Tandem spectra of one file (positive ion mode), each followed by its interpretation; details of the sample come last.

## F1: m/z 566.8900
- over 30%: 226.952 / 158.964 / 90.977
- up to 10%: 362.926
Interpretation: Reads as inorganic or metal-containing ion. Estimated probability 0.80. Retention time: 726 s.

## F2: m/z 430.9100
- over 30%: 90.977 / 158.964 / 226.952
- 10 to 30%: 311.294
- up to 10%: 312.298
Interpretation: Reads as inorganic or metal-containing ion. Estimated probability 0.80. Retention time: 739 s.

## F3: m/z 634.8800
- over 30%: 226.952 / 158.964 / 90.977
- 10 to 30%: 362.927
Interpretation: Reads as inorganic or metal-containing ion. Estimated probability 0.80. Retention time: 740 s.

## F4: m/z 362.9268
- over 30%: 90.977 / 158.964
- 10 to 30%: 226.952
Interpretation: Probably not a sample metabolite as such: salt cluster ion, C5H5O10Na6+. Estimated probability 0.94. Retention time: 734 s.

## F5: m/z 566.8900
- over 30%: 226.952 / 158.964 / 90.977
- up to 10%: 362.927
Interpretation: Reads as inorganic or metal-containing ion. Estimated probability 0.80. Retention time: 738 s.

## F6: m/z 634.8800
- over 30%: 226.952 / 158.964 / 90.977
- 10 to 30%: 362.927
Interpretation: Reads as inorganic or metal-containing ion. Estimated probability 0.80. Retention time: 734 s.

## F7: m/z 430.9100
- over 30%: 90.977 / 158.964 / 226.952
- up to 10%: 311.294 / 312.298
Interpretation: Reads as inorganic or metal-containing ion. Estimated probability 0.80. Retention time: 745 s.

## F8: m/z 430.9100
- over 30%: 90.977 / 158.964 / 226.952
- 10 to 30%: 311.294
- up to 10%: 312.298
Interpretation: Reads as inorganic or metal-containing ion. Estimated probability 0.80. Retention time: 733 s.

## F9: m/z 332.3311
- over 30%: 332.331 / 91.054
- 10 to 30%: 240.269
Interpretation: Tentatively Benzyl-dimethyl-tetradecylammonium, CCCCCCCCCCCCCC[N+](C)(C)Cc1ccccc1 or a related isomer (C23H42N, [M]+). Likely class: Benzene and substituted derivatives. Estimated probability 0.56. Retention time: 724 s.
Chance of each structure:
- Benzyl-dimethyl-tetradecylammonium, CCCCCCCCCCCCCC[N+](C)(C)Cc1ccccc1 as [M]+ (0.56)
- Piptamine(antibiotic), CCCCCCCCCCCCCCCN(C)Cc1ccccc1 as [M+H]+ (0.05)
- N-benzylhexadecan-1-amine, CCCCCCCCCCCCCCCCNCc1ccccc1 as [M+H]+ (0.03)
- something else (0.36)
Peaks:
- 91.054 C7H7+
- 240.269 C16H34N+
- 332.331 C23H42N+ (precursor)

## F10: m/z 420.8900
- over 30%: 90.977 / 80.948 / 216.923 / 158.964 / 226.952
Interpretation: Reads as inorganic or metal-containing ion. Estimated probability 0.80. Retention time: 741 s.

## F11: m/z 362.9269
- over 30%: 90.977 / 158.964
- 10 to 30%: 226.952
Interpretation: Probably not a sample metabolite as such: salt cluster ion, C5H5O10Na6+. Estimated probability 0.94. Retention time: 728 s.

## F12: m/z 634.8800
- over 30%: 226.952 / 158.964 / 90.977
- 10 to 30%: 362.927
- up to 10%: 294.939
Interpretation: Reads as inorganic or metal-containing ion. Estimated probability 0.80. Retention time: 722 s.

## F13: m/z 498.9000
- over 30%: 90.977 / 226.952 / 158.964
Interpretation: Probably not a sample metabolite as such: salt cluster ion, C7H3O10F6Na6+. Estimated probability 0.96. Retention time: 742 s.

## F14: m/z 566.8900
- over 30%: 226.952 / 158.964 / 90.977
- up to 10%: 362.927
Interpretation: Reads as inorganic or metal-containing ion. Estimated probability 0.80. Retention time: 732 s.

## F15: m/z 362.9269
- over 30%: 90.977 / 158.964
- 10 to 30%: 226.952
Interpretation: Probably not a sample metabolite as such: salt cluster ion, C5H5O10Na6+. Estimated probability 0.94. Retention time: 740 s.

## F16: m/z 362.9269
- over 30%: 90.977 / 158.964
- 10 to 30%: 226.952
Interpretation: Probably not a sample metabolite as such: salt cluster ion, C5H5O10Na6+. Estimated probability 0.94. Retention time: 722 s.

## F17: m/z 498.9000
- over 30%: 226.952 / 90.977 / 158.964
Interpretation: Probably not a sample metabolite as such: salt cluster ion, C7H3O10F6Na6+. Estimated probability 0.96. Retention time: 730 s.

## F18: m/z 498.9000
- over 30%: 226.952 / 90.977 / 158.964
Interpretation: Probably not a sample metabolite as such: salt cluster ion, C7H3O10F6Na6+. Estimated probability 0.96. Retention time: 725 s.

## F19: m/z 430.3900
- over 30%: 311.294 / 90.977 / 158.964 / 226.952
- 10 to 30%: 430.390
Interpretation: The ion is C25H52NO4+. This scan alone may not settle the call. Much of the strong signal is not assigned to this ion. Retention time: 729 s.

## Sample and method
Source: Pseudo-nitzschia subpacifica
MS platform: Q-Exactive
This injection: extract: filtered (DOM); material: culture dissolved organic matter
Title: Pseudonitzschia Metabolomes
Keywords: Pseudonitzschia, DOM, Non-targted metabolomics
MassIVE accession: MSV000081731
